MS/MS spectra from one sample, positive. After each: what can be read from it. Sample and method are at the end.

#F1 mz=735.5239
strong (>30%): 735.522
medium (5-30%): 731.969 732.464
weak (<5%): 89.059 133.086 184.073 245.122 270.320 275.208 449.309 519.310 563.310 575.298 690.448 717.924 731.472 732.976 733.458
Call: Ion formula probably C37H76NaO12+. Another ion of the same compound would help confirm this. Observed at 6.8 min.

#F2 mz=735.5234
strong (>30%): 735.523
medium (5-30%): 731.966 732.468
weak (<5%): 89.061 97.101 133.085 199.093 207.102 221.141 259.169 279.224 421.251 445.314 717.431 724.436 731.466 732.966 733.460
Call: Ion formula probably C37H76NaO12+. Another ion of the same compound would help confirm this. Observed at 6.8 min.

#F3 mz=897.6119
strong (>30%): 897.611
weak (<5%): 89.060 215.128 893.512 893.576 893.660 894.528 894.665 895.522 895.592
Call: Ion formula probably C44H90NaO16+. Another ion of the same compound would help confirm this. Observed at 6.8 min.

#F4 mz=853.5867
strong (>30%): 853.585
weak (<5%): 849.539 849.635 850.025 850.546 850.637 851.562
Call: Ion formula probably C42H86NaO15+. Another ion of the same compound would help confirm this. Observed at 6.8 min.

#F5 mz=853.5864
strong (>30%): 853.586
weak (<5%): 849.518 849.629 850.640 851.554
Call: Ion formula probably C42H86NaO15+. Another ion of the same compound would help confirm this. Observed at 6.8 min.

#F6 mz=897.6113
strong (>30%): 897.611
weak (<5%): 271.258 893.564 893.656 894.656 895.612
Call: Ion formula probably C44H90NaO16+. Another ion of the same compound would help confirm this. Observed at 6.8 min.

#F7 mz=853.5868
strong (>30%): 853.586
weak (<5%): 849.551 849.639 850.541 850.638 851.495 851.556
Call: Ion formula probably C42H86NaO15+. Another ion of the same compound would help confirm this. Observed at 6.8 min.

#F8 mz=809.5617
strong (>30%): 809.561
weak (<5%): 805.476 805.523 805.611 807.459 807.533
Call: Ion formula probably C40H82NaO14+. Another ion of the same compound would help confirm this. Observed at 6.8 min.

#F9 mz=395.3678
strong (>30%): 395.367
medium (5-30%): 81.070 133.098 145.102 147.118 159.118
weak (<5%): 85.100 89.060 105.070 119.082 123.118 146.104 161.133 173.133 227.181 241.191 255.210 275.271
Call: The ion is C29H47+. This scan alone may not settle the call. Observed at 6.9 min.

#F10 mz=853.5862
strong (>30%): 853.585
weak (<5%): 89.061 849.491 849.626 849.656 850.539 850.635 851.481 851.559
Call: Ion formula probably C42H86NaO15+. Another ion of the same compound would help confirm this. Observed at 6.9 min.

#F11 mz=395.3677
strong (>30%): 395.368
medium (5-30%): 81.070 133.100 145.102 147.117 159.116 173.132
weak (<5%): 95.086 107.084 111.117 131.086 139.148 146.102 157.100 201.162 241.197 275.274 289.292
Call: Ion formula probably C29H47+. Class: Steroids and steroid derivatives. (p = 0.88). Observed at 6.9 min.
Fragment ions: 395.368 = C29H47+ precursor | 275.274 = C20H35+ | 173.132 = C13H17+ | 159.116 = C12H15+ | 147.117 = C11H15+ | 145.102 = C11H13+ | 139.148 = C10H19+ | 131.086 = C10H11+ | 111.117 = C8H15+ | 95.086 = C7H11+ | 81.070 = C6H9+
Chance of each structure: Ikshusterol, CCC(CCC(C)C1CCC2C3C(O)C=C4CC(O)CCC4(C)C3CCC12C)C(C)C as [M+H-2H2O]+ (19%) | Stigmast-4-ene-3,6-diol, CCC(CCC(C)C1CCC2C3CC(O)C4=CC(O)CCC4(C)C3CCC12C)C(C)C as [M+H-2H2O]+ (4%) | CCC(CCC(C)C1CCC2C3C=CC4=CC=CCC4(C)C3CCC12C)C(C)C as [M+H]+ (4%) | not listed (73%)

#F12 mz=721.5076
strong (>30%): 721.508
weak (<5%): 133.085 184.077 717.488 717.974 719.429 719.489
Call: Ion formula probably C36H74NaO12+. Another ion of the same compound would help confirm this. Observed at 6.9 min.

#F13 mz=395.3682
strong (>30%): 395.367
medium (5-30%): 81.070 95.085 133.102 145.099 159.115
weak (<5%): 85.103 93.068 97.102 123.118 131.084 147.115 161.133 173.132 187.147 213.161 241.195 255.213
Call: The ion is C29H47+. This scan alone may not settle the call. Observed at 6.9 min.

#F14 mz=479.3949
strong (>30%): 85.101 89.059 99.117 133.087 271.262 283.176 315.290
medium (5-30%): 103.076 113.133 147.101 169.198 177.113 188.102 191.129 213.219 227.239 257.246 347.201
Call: C26H55O7+; most likely C26H54O7 as [M+H]+. No structure assigned. Class: Organooxygen compounds. (p = 0.89). Observed at 7.0 min.
Fragment ions: 315.290 = C19H39O3+ | 271.262 = C17H35O2+ | 257.246 = C16H33O2+ | 147.101 = C7H15O3+ | 113.133 = C8H17+ | 103.076 = C5H11O2+ | 99.117 = C7H15+ | 85.101 = C6H13+
Chance of each structure for C26H54O7 [M+H]+: 3,6,9,12,15,18-Hexaoxadotriacontan-1-ol, CCCCCCCCCCCCCCOCCOCCOCCOCCOCCOCCO (26%) | CCCCCCCCCCCCCOCCOCCOCCOCCOCCOCCOC (8%) | not listed (66%)

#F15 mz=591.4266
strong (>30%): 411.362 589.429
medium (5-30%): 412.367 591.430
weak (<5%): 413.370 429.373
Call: C35H59O7+; most likely C35H58O7 as [M+H]+. No structure assigned. Some main peaks are unassigned, so the spectrum may be mixed. Observed at 7.1 min.
